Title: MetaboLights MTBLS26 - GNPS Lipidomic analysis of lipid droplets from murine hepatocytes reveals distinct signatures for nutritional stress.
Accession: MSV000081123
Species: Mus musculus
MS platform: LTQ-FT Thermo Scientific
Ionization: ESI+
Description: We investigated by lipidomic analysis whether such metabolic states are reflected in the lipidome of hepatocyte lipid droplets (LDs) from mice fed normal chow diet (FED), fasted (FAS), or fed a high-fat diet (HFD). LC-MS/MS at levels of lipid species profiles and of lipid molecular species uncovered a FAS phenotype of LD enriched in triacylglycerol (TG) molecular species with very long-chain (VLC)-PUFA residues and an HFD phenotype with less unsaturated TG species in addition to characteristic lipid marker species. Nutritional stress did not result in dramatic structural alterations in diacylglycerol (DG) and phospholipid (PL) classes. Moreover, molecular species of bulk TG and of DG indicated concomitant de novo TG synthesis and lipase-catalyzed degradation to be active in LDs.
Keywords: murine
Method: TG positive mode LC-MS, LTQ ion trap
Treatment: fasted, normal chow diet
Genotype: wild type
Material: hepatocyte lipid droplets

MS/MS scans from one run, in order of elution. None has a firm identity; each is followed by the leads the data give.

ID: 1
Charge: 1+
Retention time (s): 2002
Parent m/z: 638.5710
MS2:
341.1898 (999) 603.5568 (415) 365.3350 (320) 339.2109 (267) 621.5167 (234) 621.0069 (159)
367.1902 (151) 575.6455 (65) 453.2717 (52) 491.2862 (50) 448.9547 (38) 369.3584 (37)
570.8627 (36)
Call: Ion formula probably C39H76NO5+. A better scan would help confirm this.

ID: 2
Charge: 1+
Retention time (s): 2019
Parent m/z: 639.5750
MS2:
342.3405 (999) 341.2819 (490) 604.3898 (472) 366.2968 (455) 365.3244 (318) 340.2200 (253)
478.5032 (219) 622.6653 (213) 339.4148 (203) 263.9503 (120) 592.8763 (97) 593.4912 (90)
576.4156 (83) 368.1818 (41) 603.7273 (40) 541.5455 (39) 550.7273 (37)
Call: Ion formula probably C39H76NO5+. The selected precursor is its M+1 isotope peak.

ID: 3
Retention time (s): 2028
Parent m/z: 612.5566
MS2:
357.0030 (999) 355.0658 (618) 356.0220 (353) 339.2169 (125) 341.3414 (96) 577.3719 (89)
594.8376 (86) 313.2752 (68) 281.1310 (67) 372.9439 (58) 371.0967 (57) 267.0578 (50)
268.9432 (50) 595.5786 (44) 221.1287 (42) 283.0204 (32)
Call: Ion formula probably C37H74NO5+. Much of the strong signal is not assigned to this ion.

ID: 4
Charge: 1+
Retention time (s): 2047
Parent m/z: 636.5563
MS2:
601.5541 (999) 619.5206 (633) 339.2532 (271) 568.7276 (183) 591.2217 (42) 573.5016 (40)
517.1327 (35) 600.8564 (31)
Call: Reads as inorganic or metal-containing ion.

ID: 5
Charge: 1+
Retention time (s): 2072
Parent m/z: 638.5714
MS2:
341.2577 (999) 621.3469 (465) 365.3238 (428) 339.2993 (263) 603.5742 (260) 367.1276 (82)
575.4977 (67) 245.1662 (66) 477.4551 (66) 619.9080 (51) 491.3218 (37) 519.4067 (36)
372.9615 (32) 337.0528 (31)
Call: Ion formula probably C39H76NO5+. A better scan would help confirm this.

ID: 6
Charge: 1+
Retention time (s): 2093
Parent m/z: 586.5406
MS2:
313.2556 (999) [C22H33O+] 569.1476 (240) 439.4114 (200) [C28H55O3+] 411.4454 (184) 517.6617 (169) 425.4958 (147)
540.0198 (145) 453.3747 (129) 467.6848 (77) 435.7640 (59) 437.1428 (58) 532.9577 (55)
341.3177 (52) 397.2999 (50) 440.2264 (49) 541.0909 (32)
Call: Ion formula probably C35H72NO5+.

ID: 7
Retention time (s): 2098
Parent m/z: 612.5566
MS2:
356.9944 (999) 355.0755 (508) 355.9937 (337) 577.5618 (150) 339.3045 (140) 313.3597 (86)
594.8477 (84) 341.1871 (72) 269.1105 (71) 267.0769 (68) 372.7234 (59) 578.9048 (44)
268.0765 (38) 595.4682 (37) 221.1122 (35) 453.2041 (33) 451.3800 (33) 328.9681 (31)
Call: Ion formula probably C37H74NO5+. A better scan would help confirm this. Much of the strong signal is not assigned to this ion.
